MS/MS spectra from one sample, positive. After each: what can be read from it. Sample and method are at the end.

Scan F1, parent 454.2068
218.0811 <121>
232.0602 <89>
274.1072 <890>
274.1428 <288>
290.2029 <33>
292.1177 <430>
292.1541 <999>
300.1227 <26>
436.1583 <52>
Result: Precursor loses C6H10O5 to 292.1541, C6H12O6 to 274.1428. Formula candidates: C22H32NO9+ 0.77. Under C22H32NO9+: peaks explained: 292.1541 C16H22NO4+, 292.1177 C15H18NO5+, 274.1428 C16H20NO3+, 274.1072 C15H16NO4+, 232.0602 C12H10NO4+, 218.0811 C12H12NO3+. It comes off at 4.8 min.

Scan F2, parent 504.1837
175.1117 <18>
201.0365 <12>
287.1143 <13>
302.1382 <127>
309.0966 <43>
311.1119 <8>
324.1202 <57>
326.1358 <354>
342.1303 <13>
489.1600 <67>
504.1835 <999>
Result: Ion C23H31NNaO10+, likely [M+Na]+ of C23H31NO10; structure open. It comes off at 4.9 min.
Peak assignments: 504.1835 = C23H31NNaO10+ precursor; 489.1600 = C22H28NNaO10+•; 326.1358 = C17H21NNaO4+; 324.1202 = C17H19NNaO4+; 309.0966 = C15H17O7+; 302.1382 = C17H20NO4+; 175.1117 = C12H15O+

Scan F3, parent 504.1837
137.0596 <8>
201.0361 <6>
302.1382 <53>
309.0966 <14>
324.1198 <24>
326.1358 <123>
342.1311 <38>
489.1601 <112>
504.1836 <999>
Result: Ion C23H31NNaO10+, likely [M+Na]+ of C23H31NO10; structure open. It comes off at 4.9 min.
Peak assignments: 504.1836 = C23H31NNaO10+ precursor; 489.1601 = C22H28NNaO10+•; 342.1311 = C17H21NNaO5+; 326.1358 = C17H21NNaO4+; 324.1198 = C17H19NNaO4+; 309.0966 = C15H17O7+; 302.1382 = C17H20NO4+; 201.0361 = C6H10NaO6+; 137.0596 = C8H9O2+

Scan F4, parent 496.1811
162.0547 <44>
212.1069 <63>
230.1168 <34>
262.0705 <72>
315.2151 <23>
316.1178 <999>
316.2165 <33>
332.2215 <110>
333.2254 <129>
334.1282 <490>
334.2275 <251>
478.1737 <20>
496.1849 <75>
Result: Ion C23H30NO11+, likely [M+H]+ of C23H29NO11; structure open. It comes off at 4.9 min.
Peak assignments: 496.1849 = C23H30NO11+ precursor; 334.1282 = C17H20NO6+; 316.1178 = C17H18NO5+; 262.0705 = C13H12NO5+; 212.1069 = C14H14NO+; 162.0547 = C9H8NO2+

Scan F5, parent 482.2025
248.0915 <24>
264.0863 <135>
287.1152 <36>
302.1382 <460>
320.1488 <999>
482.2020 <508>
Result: Ion C23H32NO10+, likely [M+H]+ of C23H31NO10; structure open. It comes off at 4.9 min.
Peak assignments: 482.2020 = C23H32NO10+ precursor; 320.1488 = C17H22NO5+; 302.1382 = C17H20NO4+; 264.0863 = C13H14NO5+

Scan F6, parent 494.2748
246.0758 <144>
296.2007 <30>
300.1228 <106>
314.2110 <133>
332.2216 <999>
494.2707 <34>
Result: Ion C26H40NO8+, likely [M+H]+ of C26H39NO8; structure open. It comes off at 4.9 min.
Peak assignments: 494.2707 = C26H40NO8+ precursor; 332.2216 = C20H30NO3+; 314.2110 = C20H28NO2+; 246.0758 = C13H12NO4+

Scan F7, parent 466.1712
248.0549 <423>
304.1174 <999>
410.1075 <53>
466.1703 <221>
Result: Tentative composition C22H28NO10+. It comes off at 4.9 min.
Peak assignments: 466.1703 = C22H28NO10+ precursor; 410.1075 = C18H20NO10+; 304.1174 = C16H18NO5+; 248.0549 = C12H10NO5+

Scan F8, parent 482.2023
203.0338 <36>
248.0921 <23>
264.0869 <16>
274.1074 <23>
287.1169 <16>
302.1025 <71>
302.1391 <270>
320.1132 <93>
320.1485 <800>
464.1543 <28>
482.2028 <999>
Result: Ion C23H32NO10+, likely [M+H]+ of C23H31NO10; structure open. It comes off at 4.9 min.
Peak assignments: 482.2028 = C23H32NO10+ precursor; 320.1485 = C17H22NO5+; 320.1132 = C16H18NO6+; 302.1391 = C17H20NO4+; 302.1025 = C16H16NO5+; 203.0338 = C11H7O4+

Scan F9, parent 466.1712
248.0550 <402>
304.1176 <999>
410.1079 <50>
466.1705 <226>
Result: Tentative composition C22H28NO10+. It comes off at 4.9 min.
Peak assignments: 466.1705 = C22H28NO10+ precursor; 410.1079 = C18H20NO10+; 304.1176 = C16H18NO5+; 248.0550 = C12H10NO5+

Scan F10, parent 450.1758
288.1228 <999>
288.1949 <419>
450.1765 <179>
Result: Tentative composition C22H28NO9+. It comes off at 4.9 min.
Peak assignments: 450.1765 = C22H28NO9+ precursor; 288.1949 = C18H26NO2+; 288.1228 = C16H18NO4+

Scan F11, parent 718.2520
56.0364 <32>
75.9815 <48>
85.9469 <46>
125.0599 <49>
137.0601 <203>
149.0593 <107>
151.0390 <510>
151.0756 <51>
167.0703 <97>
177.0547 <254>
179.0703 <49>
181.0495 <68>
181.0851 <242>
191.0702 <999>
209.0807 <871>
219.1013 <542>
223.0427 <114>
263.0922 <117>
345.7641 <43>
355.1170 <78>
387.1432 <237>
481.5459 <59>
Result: Formula candidates: C26H44N3O20+ 0.16; C29H45NNaO18+ 0.13; C31H44NO18+ 0.11. It comes off at 4.9 min.

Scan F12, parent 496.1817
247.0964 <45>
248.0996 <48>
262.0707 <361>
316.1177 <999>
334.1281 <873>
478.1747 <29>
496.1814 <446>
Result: Ion C23H30NO11+, likely [M+H]+ of C23H29NO11; structure open. It comes off at 4.9 min.
Peak assignments: 496.1814 = C23H30NO11+ precursor; 334.1281 = C17H20NO6+; 316.1177 = C17H18NO5+; 262.0707 = C13H12NO5+; 247.0964 = C14H15O4+

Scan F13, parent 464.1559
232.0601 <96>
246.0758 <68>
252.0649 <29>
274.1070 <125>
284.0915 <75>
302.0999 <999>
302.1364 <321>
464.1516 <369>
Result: Formula candidates: C22H26NO10+ 0.84. Under C22H26NO10+: main product ions: 284.0915 C16H14NO4+, 274.1070 C15H16NO4+, 246.0758 C13H12NO4+, 232.0601 C12H10NO4+. It comes off at 5.0 min.

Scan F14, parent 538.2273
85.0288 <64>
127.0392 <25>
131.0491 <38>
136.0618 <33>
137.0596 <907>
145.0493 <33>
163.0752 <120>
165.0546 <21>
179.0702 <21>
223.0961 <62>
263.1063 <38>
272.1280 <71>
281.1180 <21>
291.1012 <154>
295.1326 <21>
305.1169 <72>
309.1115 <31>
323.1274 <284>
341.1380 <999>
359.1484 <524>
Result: [M+NH4]+ of C26H32O11; a weak lead is Matairesinoside, COc1cc(CC2COC(=O)C2Cc2ccc(OC3OC(CO)C(O)C(O)C3O)c(OC)c2)ccc1O or something close to it. Likely class: Lignan glycosides. It comes off at 5.0 min.
Candidates for C26H32O11 [M+NH4]+, with the chance of each: Matairesinoside, COc1cc(CC2COC(=O)C2Cc2ccc(OC3OC(CO)C(O)C(O)C3O)c(OC)c2)ccc1O 0.53; Styraxlignolide d, COc1cc(CC2C(=O)OCC2Cc2ccc(OC3OC(CO)C(O)C(O)C3O)c(OC)c2)ccc1O 0.08; something else 0.39
Peak assignments: 359.1484 = C20H23O6+; 341.1380 = C20H21O5+; 291.1012 = C19H15O3+; 272.1280 = C16H18NO3+; 223.0961 = C12H15O4+; 163.0752 = C10H11O2+; 137.0596 = C8H9O2+; 85.0288 = C4H5O2+

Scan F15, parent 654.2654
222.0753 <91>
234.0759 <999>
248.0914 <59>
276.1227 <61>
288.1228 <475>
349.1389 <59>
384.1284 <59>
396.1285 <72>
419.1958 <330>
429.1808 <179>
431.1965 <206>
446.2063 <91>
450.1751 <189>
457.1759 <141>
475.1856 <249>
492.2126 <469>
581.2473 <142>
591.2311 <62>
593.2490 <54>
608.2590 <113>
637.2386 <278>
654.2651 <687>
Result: Precursor loses NH3 to 637.2386, CH2O2 to 608.2590, C6H10O5 to 492.2126. Formula candidates: C33H40N3O11+ 0.34. It comes off at 5.0 min.

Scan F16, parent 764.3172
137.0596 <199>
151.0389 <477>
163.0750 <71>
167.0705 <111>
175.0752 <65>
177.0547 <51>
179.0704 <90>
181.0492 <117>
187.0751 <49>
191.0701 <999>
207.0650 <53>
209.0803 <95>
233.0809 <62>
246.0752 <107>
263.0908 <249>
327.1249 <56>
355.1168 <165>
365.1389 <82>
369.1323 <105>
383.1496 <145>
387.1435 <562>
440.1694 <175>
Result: [M+NH4]+ of C37H46O16; a weak lead is COc1cc(C2OC(c3cc(OC)c(OC(CO)C(O)c4ccc(OC5OC(CO)C(O)C(O)C5O)c(OC)c4)c(OC)c3)C3COCC23)ccc1O or something close to it. Likely class: Lignan glycosides. It comes off at 5.0 min.
Peak assignments: 440.1694 = C24H26NO7+; 387.1435 = C21H23O7+; 383.1496 = C22H23O6+; 369.1323 = C21H21O6+; 365.1389 = C22H21O5+; 355.1168 = C20H19O6+; 263.0908 = C14H15O5+; 246.0752 = C13H12NO4+; 233.0809 = C13H13O4+; 209.0803 = C11H13O4+; 207.0650 = C11H11O4+; 191.0701 = C11H11O3+; 187.0751 = C12H11O2+; 181.0492 = C9H9O4+; 179.0704 = C10H11O3+; 177.0547 = C10H9O3+; 175.0752 = C11H11O2+; 167.0705 = C9H11O3+; 163.0750 = C10H11O2+; 151.0389 = C8H7O3+; 137.0596 = C8H9O2+

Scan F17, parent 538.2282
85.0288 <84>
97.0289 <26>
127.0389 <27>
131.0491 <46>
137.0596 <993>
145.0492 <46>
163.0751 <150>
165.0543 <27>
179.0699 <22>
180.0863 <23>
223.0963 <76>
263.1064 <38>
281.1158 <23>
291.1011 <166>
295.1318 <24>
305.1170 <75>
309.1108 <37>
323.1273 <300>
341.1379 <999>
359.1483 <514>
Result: [M+NH4]+ of C26H32O11; a weak lead is Matairesinoside, COc1cc(CC2COC(=O)C2Cc2ccc(OC3OC(CO)C(O)C(O)C3O)c(OC)c2)ccc1O or something close to it. Likely class: Lignan glycosides. It comes off at 5.0 min.
Candidates for C26H32O11 [M+NH4]+, with the chance of each: Matairesinoside, COc1cc(CC2COC(=O)C2Cc2ccc(OC3OC(CO)C(O)C(O)C3O)c(OC)c2)ccc1O 0.53; Styraxlignolide d, COc1cc(CC2C(=O)OCC2Cc2ccc(OC3OC(CO)C(O)C(O)C3O)c(OC)c2)ccc1O 0.08; something else 0.39
Peak assignments: 359.1483 = C20H23O6+; 341.1379 = C20H21O5+; 291.1011 = C19H15O3+; 223.0963 = C12H15O4+; 163.0751 = C10H11O2+; 145.0492 = C6H9O4+; 137.0596 = C8H9O2+; 131.0491 = C9H7O+; 85.0288 = C4H5O2+

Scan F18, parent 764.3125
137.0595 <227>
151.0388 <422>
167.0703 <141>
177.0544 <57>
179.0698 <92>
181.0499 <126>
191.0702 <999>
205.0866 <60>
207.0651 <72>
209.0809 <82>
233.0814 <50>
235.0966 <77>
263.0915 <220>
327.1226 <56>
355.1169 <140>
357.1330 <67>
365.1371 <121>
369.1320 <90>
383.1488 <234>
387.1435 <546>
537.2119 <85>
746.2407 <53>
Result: [M+NH4]+ of C37H46O16; a weak lead is COc1cc(C2OC(c3cc(OC)c(OC(CO)C(O)c4ccc(OC5OC(CO)C(O)C(O)C5O)c(OC)c4)c(OC)c3)C3COCC23)ccc1O or something close to it. Likely class: Lignan glycosides. It comes off at 5.0 min.
Peak assignments: 537.2119 = C30H33O9+; 387.1435 = C21H23O7+; 383.1488 = C22H23O6+; 369.1320 = C21H21O6+; 365.1371 = C22H21O5+; 357.1330 = C20H21O6+; 355.1169 = C20H19O6+; 327.1226 = C19H19O5+; 263.0915 = C14H15O5+; 235.0966 = C13H15O4+; 233.0814 = C13H13O4+; 209.0809 = C11H13O4+; 207.0651 = C11H11O4+; 205.0866 = C12H13O3+; 191.0702 = C11H11O3+; 181.0499 = C9H9O4+; 179.0698 = C10H11O3+; 177.0544 = C10H9O3+; 167.0703 = C9H11O3+; 151.0388 = C8H7O3+; 137.0595 = C8H9O2+

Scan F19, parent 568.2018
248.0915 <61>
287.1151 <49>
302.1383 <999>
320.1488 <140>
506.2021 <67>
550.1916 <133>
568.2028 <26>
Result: Ion C26H34NO13+, likely [M+H]+ of C26H33NO13; structure open. It comes off at 5.0 min.
Peak assignments: 568.2028 = C26H34NO13+ precursor; 550.1916 = C26H32NO12+; 506.2021 = C25H32NO10+; 320.1488 = C17H22NO5+; 302.1383 = C17H20NO4+; 248.0915 = C13H14NO4+

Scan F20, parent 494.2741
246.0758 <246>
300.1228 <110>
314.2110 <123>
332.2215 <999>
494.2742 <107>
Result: Ion C26H40NO8+, likely [M+H]+ of C26H39NO8; structure open. It comes off at 5.1 min.
Peak assignments: 494.2742 = C26H40NO8+ precursor; 332.2215 = C20H30NO3+; 314.2110 = C20H28NO2+; 246.0758 = C13H12NO4+

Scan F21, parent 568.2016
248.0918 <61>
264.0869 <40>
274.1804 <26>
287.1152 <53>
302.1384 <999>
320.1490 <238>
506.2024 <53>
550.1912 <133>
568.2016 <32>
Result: Ion C26H34NO13+, likely [M+H]+ of C26H33NO13; structure open. It comes off at 5.1 min.
Peak assignments: 568.2016 = C26H34NO13+ precursor; 550.1912 = C26H32NO12+; 506.2024 = C25H32NO10+; 320.1490 = C17H22NO5+; 302.1384 = C17H20NO4+; 264.0869 = C13H14NO5+; 248.0918 = C13H14NO4+

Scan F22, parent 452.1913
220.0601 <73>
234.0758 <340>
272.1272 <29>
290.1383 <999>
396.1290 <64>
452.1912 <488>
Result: Ion C22H30NO9+, likely [M+H]+ of C22H29NO9; structure open. Likely class: Quinolines and derivatives. It comes off at 5.1 min.
Peak assignments: 452.1912 = C22H30NO9+ precursor; 396.1290 = C18H22NO9+; 290.1383 = C16H20NO4+; 234.0758 = C12H12NO4+; 220.0601 = C11H10NO4+

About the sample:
Organism or sample type: Ptelea trifoliata
Instrument: Orbitrap Fusion
Study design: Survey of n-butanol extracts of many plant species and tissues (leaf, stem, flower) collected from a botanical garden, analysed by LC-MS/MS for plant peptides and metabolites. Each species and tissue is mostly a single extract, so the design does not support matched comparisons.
Setting: botanical garden, adult live plants
Material: flower
Dataset: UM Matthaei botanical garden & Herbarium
